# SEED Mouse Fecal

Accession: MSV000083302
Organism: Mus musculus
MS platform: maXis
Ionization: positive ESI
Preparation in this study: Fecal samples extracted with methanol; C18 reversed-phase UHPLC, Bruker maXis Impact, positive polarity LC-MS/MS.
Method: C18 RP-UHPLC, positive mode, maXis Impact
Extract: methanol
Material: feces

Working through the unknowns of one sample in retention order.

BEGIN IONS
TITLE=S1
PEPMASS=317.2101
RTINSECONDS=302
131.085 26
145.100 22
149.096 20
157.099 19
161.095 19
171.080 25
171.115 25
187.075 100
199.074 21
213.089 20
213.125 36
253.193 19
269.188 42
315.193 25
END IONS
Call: Losses from the precursor: CH2O2 + H2O to 253.193. Main product ions: 269.188 C19H25O+, 213.125 C15H17O+, 187.075 C12H11O2+, 131.085 C10H11+. Tentative composition C20H29O3+.
Candidates for C20H28O3 [M+H]+, with the chance of each: CC(C)(O)c1ccc2c(c1)CCC1C(C)(C(=O)O)CCCC21C 13%; CC(C)c1ccc2c(c1)C(O)CC1C(C)(C(=O)O)CCCC21C 6%; not listed 81%

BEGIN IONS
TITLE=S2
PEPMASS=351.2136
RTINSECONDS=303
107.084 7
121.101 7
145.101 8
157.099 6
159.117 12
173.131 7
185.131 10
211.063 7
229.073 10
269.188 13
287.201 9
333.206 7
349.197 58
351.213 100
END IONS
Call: Fragments with one fitting formula: 173.131 C13H17+.

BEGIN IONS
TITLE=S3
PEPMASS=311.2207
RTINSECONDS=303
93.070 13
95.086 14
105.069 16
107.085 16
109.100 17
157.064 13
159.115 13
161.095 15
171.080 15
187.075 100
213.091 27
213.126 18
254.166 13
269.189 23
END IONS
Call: Tentative composition C18H31O4+.

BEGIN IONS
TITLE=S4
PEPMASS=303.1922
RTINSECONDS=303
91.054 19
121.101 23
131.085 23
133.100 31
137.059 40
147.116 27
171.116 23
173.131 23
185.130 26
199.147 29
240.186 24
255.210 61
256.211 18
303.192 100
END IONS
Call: Fragments with one fitting formula: 147.116 C11H15+, 137.059 C8H9O2+.

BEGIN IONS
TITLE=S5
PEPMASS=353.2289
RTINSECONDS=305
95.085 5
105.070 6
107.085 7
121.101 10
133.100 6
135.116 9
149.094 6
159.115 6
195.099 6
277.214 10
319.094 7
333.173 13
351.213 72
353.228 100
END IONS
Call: Fragments with one fitting formula: 135.116 C10H15+, 107.085 C8H11+, 105.070 C8H9+.

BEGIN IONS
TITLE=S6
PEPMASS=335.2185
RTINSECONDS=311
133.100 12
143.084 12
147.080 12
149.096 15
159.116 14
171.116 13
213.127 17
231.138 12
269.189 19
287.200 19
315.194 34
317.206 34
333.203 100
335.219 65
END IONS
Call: Losses from the precursor: H2O to 317.206. Composition C18H32NaO4+; not identified further. This ion alone may not settle the call.

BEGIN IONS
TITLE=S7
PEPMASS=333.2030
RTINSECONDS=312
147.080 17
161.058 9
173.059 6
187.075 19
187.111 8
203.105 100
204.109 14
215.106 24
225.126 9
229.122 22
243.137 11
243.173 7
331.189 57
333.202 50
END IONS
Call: Composition C18H30NaO4+; not identified further. This ion alone may not settle the call.

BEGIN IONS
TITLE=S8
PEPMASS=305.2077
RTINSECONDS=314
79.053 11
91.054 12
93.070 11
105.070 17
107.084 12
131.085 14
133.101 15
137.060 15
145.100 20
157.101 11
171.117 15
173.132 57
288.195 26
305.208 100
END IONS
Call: Fragments with one fitting formula: 93.070 C7H9+.

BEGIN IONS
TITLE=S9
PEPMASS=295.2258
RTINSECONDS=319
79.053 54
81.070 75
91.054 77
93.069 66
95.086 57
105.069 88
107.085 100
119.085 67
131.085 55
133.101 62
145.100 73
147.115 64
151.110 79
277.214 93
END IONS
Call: Losses from the precursor: H2O to 277.214. Likely formula C18H30O3 ([M+H]+, ion C18H31O3+).

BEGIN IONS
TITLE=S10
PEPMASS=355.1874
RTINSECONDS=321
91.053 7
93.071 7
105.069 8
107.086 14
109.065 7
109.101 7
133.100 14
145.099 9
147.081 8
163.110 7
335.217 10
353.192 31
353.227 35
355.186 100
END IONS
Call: Tentative composition C20H28NaO4+. A better scan would help confirm this.

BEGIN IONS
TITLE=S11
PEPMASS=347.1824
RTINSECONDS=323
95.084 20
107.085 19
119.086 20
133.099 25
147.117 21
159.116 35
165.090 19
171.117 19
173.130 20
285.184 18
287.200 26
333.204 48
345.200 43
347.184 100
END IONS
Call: Fragments with one fitting formula: 165.090 C10H13O2+, 159.116 C12H15+, 107.085 C8H11+.

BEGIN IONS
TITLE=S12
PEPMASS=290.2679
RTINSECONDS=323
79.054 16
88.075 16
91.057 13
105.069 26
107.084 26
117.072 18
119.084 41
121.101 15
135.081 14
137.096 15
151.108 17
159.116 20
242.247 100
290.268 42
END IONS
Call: Peaks explained: 242.247 C15H32NO+, 119.084 C9H11+, 107.084 C8H11+. Tentative composition C16H36NO3+.

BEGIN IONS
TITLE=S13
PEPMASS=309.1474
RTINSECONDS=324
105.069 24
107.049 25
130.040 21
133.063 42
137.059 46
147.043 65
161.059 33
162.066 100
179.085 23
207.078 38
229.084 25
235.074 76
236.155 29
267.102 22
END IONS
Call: Tentative composition C20H21O3+.

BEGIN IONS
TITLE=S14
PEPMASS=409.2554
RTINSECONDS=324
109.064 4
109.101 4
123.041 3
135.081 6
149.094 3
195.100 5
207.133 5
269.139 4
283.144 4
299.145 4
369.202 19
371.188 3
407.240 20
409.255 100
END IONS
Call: Fragments with one fitting formula: 109.101 C8H13+, 109.064 C7H9O+.

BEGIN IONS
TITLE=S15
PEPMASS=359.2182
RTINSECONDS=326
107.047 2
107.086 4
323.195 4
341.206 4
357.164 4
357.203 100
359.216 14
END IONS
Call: Likely formula C20H32O4 ([M+Na]+, ion C20H32NaO4+).

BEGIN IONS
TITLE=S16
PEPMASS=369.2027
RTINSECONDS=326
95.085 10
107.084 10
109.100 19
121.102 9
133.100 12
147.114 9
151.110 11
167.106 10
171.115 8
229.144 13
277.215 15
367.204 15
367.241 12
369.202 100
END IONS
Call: Main product ions: 277.215 C18H29O2+, 151.110 C10H15O+, 109.100 C8H13+. Tentative composition C21H30NaO4+.

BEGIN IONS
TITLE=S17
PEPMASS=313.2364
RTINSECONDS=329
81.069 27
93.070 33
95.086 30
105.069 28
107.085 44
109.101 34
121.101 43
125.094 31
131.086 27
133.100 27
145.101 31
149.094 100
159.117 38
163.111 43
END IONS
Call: Composition C18H33O4+; not identified further.

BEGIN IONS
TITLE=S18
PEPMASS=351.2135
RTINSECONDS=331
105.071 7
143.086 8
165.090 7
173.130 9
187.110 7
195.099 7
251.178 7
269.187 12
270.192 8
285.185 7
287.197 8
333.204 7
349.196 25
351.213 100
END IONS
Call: Losses from the precursor: CH2O2 + H2O to 287.197. Tentative composition C18H32NaO5+. This ion alone may not settle the call.

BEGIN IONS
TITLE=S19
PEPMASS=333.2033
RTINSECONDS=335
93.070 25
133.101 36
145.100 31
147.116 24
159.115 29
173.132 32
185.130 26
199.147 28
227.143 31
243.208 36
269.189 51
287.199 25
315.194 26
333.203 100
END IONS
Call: Likely formula C18H30O4 ([M+Na]+, ion C18H30NaO4+). A better scan would help confirm this.

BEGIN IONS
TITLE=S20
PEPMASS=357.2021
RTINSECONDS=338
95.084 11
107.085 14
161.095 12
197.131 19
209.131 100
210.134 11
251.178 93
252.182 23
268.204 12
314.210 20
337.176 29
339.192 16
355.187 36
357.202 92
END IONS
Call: Losses from the precursor: H2O to 339.192. Tentative composition C20H30NaO4+. A better scan would help confirm this.

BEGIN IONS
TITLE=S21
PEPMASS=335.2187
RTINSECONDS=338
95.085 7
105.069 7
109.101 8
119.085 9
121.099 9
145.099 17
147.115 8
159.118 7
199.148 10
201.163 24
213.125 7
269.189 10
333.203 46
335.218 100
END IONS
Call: Tentative composition C18H32NaO4+. A better scan would help confirm this.

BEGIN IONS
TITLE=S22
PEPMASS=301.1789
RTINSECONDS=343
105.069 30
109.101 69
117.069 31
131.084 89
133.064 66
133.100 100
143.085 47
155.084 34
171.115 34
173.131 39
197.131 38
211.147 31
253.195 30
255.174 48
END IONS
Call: Losses from the precursor: CH2O2 to 255.174. Peaks explained: 133.064 C9H9O+, 131.084 C10H11+, 109.101 C8H13+. Likely formula C19H24O3 ([M+H]+, ion C19H25O3+).
Candidates for C19H24O3 [M+H]+, with the chance of each: Angustanoic acid G, CC(=O)c1ccc2c(c1)CCC1C(C)(C(=O)O)CCCC21C 49%; not listed 51%

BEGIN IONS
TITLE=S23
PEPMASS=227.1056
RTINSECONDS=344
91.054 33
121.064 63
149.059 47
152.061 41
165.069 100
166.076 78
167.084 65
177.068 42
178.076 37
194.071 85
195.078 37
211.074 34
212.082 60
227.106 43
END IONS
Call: Losses from the precursor: CH4O to 195.078, C2H4O2 to 167.084, C6H6 to 149.059. Fragment formulas: 167.084 C13H11+, 165.069 C13H9+. Tentatively Pinosylvin methyl ether, COc1cc(O)cc(C=Cc2ccccc2)c1 (C15H14O2, [M+H]+).
Candidates for C15H14O2 [M+H]+, with the chance of each: Pinosylvin methyl ether, COc1cc(O)cc(C=Cc2ccccc2)c1 62%; 5-methoxy-2-[(E)-2-phenylethenyl]phenol, COc1ccc(C=Cc2ccccc2)c(O)c1 6%; not listed 32%

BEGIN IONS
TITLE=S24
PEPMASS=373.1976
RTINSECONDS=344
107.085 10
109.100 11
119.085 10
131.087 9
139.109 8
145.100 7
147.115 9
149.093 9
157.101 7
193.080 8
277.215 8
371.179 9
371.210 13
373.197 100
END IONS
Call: Main product ions: 149.093 C8H14NaO+, 147.115 C11H15+, 139.109 C7H16NaO+, 119.085 C9H11+, 109.100 C8H13+, 107.085 C8H11+. Tentative composition C20H30NaO5+.
Candidates for C20H30O5 [M+Na]+, with the chance of each: Andrographolide, C=C1CCC2C(C)(CO)C(O)CCC2(C)C1CC=C1C(=O)OCC1O 36%; not listed 64%

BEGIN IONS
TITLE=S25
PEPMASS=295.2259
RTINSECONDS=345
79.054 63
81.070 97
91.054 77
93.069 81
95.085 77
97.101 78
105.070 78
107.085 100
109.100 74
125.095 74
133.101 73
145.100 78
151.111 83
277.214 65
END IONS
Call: Losses from the precursor: H2O to 277.214. Likely formula C18H30O3 ([M+H]+, ion C18H31O3+).

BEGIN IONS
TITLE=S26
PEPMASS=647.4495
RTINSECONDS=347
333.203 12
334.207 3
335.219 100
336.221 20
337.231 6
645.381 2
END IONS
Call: Tentative composition C36H64NaO8+.

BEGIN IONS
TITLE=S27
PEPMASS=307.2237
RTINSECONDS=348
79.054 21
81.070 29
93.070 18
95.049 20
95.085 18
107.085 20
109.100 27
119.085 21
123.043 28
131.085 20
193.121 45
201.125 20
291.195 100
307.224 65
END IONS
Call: Fragments with one fitting formula: 109.100 C8H13+, 81.070 C6H9+, 79.054 C6H7+.

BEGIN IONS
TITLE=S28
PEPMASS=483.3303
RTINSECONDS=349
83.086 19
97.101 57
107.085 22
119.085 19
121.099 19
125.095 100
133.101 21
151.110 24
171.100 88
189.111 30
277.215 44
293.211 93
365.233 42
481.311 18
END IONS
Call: Tentative composition C27H47O7+. This spectrum alone may not be enough to confirm it.

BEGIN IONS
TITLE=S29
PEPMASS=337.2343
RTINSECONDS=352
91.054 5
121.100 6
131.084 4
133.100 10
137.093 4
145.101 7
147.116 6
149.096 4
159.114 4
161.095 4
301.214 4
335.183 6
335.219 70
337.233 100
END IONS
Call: Tentative composition C18H34NaO4+. A better scan would help confirm this.
